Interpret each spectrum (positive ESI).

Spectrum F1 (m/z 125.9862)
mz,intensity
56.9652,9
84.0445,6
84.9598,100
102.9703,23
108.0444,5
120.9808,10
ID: Likely calcium adduct ion: CaC3H4NO2+. Estimated probability 0.65. Eluted at 6.7 min.

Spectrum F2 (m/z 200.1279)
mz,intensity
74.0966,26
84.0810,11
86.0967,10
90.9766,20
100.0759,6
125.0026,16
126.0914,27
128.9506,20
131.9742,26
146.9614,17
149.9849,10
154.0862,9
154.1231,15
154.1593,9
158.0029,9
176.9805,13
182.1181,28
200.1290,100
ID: The ion is C10H18NO3+. Eluted at 6.7 min.

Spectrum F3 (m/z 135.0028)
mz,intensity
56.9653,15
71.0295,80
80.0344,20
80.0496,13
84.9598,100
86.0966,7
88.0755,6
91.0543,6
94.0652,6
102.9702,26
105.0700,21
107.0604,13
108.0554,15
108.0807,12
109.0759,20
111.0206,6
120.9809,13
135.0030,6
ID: No formula scored well. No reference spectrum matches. Eluted at 6.5 min.

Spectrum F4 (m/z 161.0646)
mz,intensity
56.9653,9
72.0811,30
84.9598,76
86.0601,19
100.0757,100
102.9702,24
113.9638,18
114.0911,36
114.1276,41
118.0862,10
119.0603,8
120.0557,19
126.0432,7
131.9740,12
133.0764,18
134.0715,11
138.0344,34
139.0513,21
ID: No formula scored well. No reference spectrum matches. Eluted at 6.6 min.

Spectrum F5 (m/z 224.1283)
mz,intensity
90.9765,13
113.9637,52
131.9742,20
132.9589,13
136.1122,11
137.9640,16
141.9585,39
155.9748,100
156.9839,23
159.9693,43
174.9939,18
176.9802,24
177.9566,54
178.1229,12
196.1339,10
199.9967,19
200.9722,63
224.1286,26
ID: Best ion formula, uncertain: C12H18NO3+. This spectrum alone may not be enough to confirm it. Much of the strong signal is not assigned to this ion. Eluted at 6.7 min.

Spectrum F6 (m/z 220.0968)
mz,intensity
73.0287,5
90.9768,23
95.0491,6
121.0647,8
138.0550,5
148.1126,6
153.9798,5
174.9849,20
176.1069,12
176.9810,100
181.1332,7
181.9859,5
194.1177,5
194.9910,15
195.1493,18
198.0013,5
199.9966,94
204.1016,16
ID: Best ion formula, uncertain: C12H14NO3+. Another ion of the same compound would help confirm this. Much of the strong signal is not assigned to this ion. Eluted at 6.7 min.

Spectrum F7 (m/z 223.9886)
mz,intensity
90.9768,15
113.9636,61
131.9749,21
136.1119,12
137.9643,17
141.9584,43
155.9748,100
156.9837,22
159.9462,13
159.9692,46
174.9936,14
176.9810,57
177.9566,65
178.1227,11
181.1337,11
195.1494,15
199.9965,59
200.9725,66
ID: Likely inorganic or metal-containing ion. Estimated probability 0.80. Eluted at 6.7 min.

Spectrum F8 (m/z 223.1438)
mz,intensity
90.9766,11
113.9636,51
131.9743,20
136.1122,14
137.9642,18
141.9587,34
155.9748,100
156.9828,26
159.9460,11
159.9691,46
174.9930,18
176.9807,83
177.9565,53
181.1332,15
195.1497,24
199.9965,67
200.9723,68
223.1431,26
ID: Best ion formula, uncertain: C12H19N2O2+. This spectrum alone may not be enough to confirm it. Much of the strong signal is not assigned to this ion. Eluted at 6.7 min.

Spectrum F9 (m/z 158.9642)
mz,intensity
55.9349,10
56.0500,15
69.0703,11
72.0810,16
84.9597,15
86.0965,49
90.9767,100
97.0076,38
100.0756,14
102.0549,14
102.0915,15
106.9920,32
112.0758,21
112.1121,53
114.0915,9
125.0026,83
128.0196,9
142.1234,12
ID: No formula scored well. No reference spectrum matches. Eluted at 6.7 min.

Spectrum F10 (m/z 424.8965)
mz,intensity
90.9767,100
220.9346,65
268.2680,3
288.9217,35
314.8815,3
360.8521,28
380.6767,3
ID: Likely inorganic or metal-containing ion. This scan alone may not settle the call. Estimated probability 0.78. Eluted at 6.6 min.

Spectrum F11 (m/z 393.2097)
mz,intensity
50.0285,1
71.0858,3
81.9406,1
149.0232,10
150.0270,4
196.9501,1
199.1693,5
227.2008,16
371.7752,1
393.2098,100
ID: Likely Octaethylene glycol, OCCOCCOCCOCCOCCOCCOCCOCCO (C16H34O9, [M+Na]+). Class: Organooxygen compounds. Another ion of the same compound would help confirm this. Estimated probability 0.86. Eluted at 6.6 min.
Fragment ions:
  71.0858 C5H11+
  149.0232 C8H5O3+
  199.1693 C12H23O2+ (C4H11NaO7 lost)
  227.2008 C14H27O2+ (C2H7NaO7 lost)
  393.2098 C16H34NaO9+ precursor

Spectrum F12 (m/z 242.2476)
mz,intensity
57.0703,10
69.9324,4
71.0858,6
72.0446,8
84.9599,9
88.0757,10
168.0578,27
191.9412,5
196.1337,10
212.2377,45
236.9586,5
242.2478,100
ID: Ion C15H32NO+, likely [M+H]+ of C15H31NO; structure open. Estimated probability 0.86. Eluted at 6.5 min.
Fragment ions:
  57.0703 C4H9+ (C11H23NO lost)
  71.0858 C5H11+ (C10H21NO lost)
  72.0446 C3H6NO+ (C12H26 lost)
  88.0757 C4H10NO+ (C11H22 lost)
  212.2377 C14H30N+ (CH2O lost)
  242.2478 C15H32NO+ precursor

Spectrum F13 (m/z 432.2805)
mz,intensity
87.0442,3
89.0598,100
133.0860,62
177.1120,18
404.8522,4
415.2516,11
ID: Likely Nonaethylene glycol, OCCOCCOCCOCCOCCOCCOCCOCCOCCO (C18H38O10, [M+NH4]+). Class: Organooxygen compounds. Estimated probability 0.88. Eluted at 6.6 min.
Possible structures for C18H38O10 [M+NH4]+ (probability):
  0.88 Nonaethylene glycol, OCCOCCOCCOCCOCCOCCOCCOCCOCCO
  0.12 other
Fragment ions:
  89.0598 C4H9O2+ (*CCOCCO)
  133.0860 C6H13O3+ (*CCOCCOCCO)
  177.1120 C8H17O4+ (*CCOCCOCCOCCO)
  415.2516 C18H39O10+ (NH3 lost)

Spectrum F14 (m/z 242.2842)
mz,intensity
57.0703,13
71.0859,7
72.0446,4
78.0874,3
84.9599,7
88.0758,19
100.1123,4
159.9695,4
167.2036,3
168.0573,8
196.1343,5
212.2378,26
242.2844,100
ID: The ion is C16H36N+. Eluted at 6.7 min.

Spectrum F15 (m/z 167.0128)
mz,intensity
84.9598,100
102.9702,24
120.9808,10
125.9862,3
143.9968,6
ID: Likely inorganic or metal-containing ion. Estimated probability 0.80. Eluted at 6.6 min.

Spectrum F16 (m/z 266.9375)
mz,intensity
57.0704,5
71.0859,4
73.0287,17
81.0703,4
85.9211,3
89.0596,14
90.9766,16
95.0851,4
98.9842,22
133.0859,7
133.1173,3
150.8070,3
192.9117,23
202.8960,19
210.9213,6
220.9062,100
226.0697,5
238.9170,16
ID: Likely inorganic or metal-containing ion. Estimated probability 0.80. Eluted at 6.8 min.

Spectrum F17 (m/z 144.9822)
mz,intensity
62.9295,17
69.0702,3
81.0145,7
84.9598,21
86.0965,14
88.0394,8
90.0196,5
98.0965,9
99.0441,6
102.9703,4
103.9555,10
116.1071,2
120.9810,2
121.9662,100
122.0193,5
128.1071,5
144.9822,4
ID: Likely inorganic or metal-containing ion. Estimated probability 0.80. Eluted at 6.7 min.

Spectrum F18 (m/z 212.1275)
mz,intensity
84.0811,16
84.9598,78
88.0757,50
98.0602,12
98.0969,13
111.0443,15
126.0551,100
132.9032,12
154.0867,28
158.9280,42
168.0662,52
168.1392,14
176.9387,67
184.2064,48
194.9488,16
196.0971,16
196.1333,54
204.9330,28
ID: Best ion formula, uncertain: C11H18NO3+. Eluted at 6.8 min.

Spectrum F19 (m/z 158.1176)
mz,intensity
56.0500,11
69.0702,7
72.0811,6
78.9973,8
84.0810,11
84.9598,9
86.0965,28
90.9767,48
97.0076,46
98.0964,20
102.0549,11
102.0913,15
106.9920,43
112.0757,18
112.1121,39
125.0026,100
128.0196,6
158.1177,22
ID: Ion C8H16NO2+, likely [M+H]+ of C8H15NO2; structure open. Much of the strong signal is not assigned to this ion. Eluted at 6.6 min.

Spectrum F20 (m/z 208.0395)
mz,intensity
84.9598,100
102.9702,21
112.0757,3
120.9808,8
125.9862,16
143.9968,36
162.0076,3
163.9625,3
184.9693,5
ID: Likely calcium adduct ion: CaC7H10N3O2+. Estimated probability 0.80. Eluted at 6.5 min.

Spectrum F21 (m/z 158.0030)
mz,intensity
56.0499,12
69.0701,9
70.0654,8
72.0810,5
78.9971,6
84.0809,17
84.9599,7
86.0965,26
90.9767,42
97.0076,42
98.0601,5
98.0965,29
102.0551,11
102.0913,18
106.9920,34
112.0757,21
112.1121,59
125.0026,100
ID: No formula scored well. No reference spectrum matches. Eluted at 6.7 min.

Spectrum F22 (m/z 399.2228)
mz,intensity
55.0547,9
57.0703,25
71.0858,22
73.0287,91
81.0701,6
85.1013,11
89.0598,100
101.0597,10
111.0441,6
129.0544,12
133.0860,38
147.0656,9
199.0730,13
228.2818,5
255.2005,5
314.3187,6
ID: Best ion formula, uncertain: C17H35O10+. Estimated probability 0.63. Eluted at 6.8 min.
Possible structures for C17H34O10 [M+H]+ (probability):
  0.36 O=C(O)CCOCCOCCOCCOCCOCCOCCOCCO
  0.64 other
Fragment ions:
  55.0547 C4H7+
  57.0703 C4H9+
  71.0858 C5H11+
  73.0287 C3H5O2+
  81.0701 C6H9+
  85.1013 C6H13+
  89.0598 C4H9O2+
  101.0597 C5H9O2+
  111.0441 C6H7O2+
  129.0544 C6H9O3+
  133.0860 C6H13O3+
  147.0656 C6H11O4+

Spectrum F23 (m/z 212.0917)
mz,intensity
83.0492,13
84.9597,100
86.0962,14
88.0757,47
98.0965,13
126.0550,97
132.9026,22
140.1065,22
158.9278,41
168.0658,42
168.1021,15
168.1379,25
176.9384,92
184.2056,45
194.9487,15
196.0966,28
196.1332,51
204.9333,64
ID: Best ion formula, uncertain: C10H14NO4+. This spectrum alone may not be enough to confirm it. Much of the strong signal is not assigned to this ion. Eluted at 6.7 min.

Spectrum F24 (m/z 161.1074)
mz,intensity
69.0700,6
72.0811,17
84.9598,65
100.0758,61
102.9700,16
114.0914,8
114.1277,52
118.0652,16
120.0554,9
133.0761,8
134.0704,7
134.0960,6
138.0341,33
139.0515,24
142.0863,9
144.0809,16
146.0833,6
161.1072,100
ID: Best ion formula, uncertain: C10H13N2+. This spectrum alone may not be enough to confirm it. Eluted at 6.6 min.

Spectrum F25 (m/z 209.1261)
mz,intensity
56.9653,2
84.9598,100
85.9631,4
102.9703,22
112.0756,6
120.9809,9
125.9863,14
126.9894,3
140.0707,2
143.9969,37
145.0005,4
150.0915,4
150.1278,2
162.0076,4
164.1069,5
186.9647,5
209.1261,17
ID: The ion is C9H18N2NaO2+. Another ion of the same compound would help confirm this. Much of the strong signal is not assigned to this ion. Eluted at 6.6 min.

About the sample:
Mass spectrometer: Q Exactive
Study design: Untargeted metabolomics of stool from healthy participants, part of a study of eating behavior development.
Method: C18 RP-UHPLC, Q Exactive, positive mode
Run type: blank
Study: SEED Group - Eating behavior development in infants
Tags: Metabolomics
Repository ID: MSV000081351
